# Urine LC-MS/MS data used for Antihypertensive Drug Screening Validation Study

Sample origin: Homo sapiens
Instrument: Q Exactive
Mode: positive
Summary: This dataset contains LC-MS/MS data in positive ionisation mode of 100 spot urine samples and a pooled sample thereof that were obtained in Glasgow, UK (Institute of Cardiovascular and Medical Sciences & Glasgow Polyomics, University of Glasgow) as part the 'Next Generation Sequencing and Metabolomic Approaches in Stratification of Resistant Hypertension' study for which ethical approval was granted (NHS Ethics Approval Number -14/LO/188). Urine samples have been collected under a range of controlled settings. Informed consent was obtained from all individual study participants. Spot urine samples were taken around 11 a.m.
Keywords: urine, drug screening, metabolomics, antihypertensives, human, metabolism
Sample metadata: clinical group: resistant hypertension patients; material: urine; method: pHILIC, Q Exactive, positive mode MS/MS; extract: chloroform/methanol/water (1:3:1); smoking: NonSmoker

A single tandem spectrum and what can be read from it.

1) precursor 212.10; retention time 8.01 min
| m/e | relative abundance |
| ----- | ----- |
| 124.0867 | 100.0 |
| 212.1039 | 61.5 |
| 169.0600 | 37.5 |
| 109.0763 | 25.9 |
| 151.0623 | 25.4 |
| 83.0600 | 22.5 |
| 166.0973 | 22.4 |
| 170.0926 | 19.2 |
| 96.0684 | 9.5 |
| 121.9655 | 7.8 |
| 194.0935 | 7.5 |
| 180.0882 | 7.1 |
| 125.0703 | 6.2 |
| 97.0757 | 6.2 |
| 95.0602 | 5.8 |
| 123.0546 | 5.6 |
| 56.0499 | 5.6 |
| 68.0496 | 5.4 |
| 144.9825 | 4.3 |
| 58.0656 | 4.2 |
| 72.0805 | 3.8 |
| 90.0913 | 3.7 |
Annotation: Fragments with one fitting formula: 170.0926 C7H12N3O2+, 97.0757 C5H9N2+, 83.0600 C4H7N2+. Formula: undetermined. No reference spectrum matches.
